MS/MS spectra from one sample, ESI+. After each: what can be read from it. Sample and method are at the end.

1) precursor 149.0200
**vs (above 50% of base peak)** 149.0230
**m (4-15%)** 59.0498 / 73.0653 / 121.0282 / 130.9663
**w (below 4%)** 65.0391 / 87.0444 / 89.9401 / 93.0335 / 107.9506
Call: Composition C8H5O3+; not identified further. Observed at 0.4 min.

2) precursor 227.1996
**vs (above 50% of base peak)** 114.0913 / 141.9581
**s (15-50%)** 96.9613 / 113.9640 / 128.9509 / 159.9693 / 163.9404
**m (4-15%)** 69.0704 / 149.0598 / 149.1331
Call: C14H27O2+; most likely C14H26O2 as [M+H]+. No structure assigned. Some main peaks are unassigned, so the spectrum may be mixed. Observed at 2.1 min.

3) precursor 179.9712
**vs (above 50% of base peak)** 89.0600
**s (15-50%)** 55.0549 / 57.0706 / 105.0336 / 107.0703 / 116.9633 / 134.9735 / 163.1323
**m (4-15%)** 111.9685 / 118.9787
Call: Unassigned. Observed at 5.1 min.

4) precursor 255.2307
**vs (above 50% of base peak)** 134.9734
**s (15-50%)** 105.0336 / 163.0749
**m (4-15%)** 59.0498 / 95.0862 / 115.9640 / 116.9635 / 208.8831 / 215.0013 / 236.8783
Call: Best ion formula, uncertain: C16H31O2+. The call may need more than this one scan. Some main peaks are unassigned, so the spectrum may be mixed. Observed at 6.3 min.

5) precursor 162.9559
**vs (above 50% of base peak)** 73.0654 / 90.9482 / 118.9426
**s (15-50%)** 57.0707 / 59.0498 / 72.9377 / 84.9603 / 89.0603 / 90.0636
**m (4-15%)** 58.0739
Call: No annotation. Observed at 6.3 min.

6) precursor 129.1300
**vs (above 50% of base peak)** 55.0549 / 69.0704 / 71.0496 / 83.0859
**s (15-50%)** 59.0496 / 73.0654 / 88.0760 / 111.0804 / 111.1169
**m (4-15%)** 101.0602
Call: By mass alone: 55.0549 C4H7+. Observed at 6.8 min.

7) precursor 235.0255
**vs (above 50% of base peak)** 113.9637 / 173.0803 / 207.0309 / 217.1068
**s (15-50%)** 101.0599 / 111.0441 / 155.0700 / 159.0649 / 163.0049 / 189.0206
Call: Reads as iron adduct ion (FeC7H15O5+). Confidence 0.90. Observed at 6.8 min.

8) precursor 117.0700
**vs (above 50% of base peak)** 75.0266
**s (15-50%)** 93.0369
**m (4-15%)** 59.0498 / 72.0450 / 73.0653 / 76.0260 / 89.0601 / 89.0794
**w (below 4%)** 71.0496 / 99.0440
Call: Best ion formula, uncertain: C9H9+. This ion alone may not settle the call. Some main peaks are unassigned, so the spectrum may be mixed. Observed at 7.2 min.

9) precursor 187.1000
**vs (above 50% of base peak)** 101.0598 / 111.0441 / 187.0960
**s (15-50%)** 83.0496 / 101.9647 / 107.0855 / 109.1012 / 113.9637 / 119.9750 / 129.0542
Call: By mass alone: 109.1012 C8H13+, 107.0855 C8H11+. Observed at 7.5 min.

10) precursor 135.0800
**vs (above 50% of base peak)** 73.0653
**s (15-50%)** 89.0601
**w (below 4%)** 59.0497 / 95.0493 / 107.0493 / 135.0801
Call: Composition C9H11O+; not identified further. Observed at 7.7 min.

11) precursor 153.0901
**vs (above 50% of base peak)** 73.0653 [C4H9O+] / 111.0440 [C6H7O2+]
**s (15-50%)** 59.0498 [C3H7O+] / 89.0601 / 93.0700 [C7H9+] / 107.0857 [C8H11+] / 111.9685 / 125.0595 [C7H9O2+] / 135.1013 / 153.0906 [precursor]
Call: C9H13O2+; most likely C9H12O2 as [M+H]+. No structure assigned. Confidence 0.76. Observed at 7.8 min.

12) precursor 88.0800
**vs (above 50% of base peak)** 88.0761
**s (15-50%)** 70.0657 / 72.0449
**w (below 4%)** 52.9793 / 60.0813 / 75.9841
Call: No confident match or formula. Observed at 7.9 min.

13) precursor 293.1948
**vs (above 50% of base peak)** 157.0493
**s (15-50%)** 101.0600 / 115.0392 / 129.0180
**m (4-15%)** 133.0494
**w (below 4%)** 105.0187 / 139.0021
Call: By mass alone: 101.0600 C5H9O2+. Observed at 8.1 min.

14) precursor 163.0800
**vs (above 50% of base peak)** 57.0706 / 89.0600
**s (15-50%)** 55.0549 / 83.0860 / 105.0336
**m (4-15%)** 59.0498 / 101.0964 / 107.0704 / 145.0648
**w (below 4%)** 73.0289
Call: By mass alone: 89.0600 C4H9O2+, 83.0860 C6H11+, 57.0706 C4H9+, 55.0549 C4H7+. Commonly read as 89.0600 (polyethylene glycol unit), though other structures fit. Observed at 8.5 min.

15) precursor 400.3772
**vs (above 50% of base peak)** 311.2933 [C20H39O2+]
**s (15-50%)** 114.0916 [C6H12NO+] / 312.2962
**m (4-15%)** 90.0241 / 127.8644 / 148.8200
Call: Best ion formula, uncertain: C24H50NO3+. Confidence 0.89. Observed at 8.6 min.
Possible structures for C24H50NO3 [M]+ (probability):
0.13 2-hydroxyethyl-dimethyl-(2-octadecanoyloxyethyl)azanium, CCCCCCCCCCCCCCCCCC(=O)OCC[N+](C)(C)CCO
0.87 something else

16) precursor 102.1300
**vs (above 50% of base peak)** 102.1279 [precursor]
**m (4-15%)** 58.0658 [C3H8N+] / 74.0606 / 74.0970 [C4H12N+]
**w (below 4%)** 56.9655 / 60.0450 / 60.0476 / 61.0404 / 72.0448 / 72.0812 [C4H10N+]
Call: C6H16N+; most likely C6H15N as [M+H]+. No structure assigned. Class: Organonitrogen compounds. Confidence 0.87. Observed at 8.7 min.
Possible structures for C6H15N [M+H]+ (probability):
0.13 Triethylamine, CCN(CC)CC
0.09 hexylamine, CCCCCCN
0.06 methanidyl(pentan-2-yl)azanium, [CH2-][NH2+]C(C)CCC
0.72 something else

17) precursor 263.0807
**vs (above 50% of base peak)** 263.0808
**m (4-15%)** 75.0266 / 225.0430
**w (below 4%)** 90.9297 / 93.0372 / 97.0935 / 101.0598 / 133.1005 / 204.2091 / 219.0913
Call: Mass differences fit CO2 to 219.0913. By mass alone: 133.1005 C10H13+. Observed at 9.4 min.

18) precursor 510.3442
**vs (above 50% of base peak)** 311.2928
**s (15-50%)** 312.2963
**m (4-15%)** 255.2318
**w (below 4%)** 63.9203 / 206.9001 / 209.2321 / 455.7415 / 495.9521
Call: Ranked ion formulas (unconfirmed): C25H52NO7S+ (score 0.10, explains 51%). Observed at 10.6 min.

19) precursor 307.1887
**vs (above 50% of base peak)** 149.0229 [C8H5O3+]
**s (15-50%)** 288.2177
**m (4-15%)** 77.0236 [C2H5O3+]
**w (below 4%)** 57.0706 / 72.9191 / 90.0236 / 113.9352 / 116.0483 / 148.8130 / 289.2191
Call: C18H27O4+; most likely C18H26O4 as [M+H]+. No structure assigned. Confidence 0.74. Observed at 10.6 min.
Possible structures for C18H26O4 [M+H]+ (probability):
0.14 Decyl hydrogen phthalate, CCCCCCCCCCOC(=O)c1ccccc1C(=O)O
0.06 Dipentyl phthalate, CCCCCOC(=O)c1ccccc1C(=O)OCCCCC
0.03 Monoisodecyl phthalate, CC(C)CCCCCCCOC(=O)c1ccccc1C(=O)O
0.03 2-(2-methylnonan-3-yloxycarbonyl)benzoic acid, CCCCCCC(OC(=O)c1ccccc1C(=O)O)C(C)C
0.74 something else

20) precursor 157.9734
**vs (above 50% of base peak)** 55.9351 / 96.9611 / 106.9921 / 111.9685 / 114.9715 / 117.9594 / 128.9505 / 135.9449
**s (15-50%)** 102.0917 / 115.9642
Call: Likely inorganic or metal-containing ion. Confidence 0.80. Observed at 14.5 min.

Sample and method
The study covers: Bacteria, Fungi
MS platform: Q Exactive Plus
Setting: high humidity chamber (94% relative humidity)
Material: building material coupon swab
Dataset: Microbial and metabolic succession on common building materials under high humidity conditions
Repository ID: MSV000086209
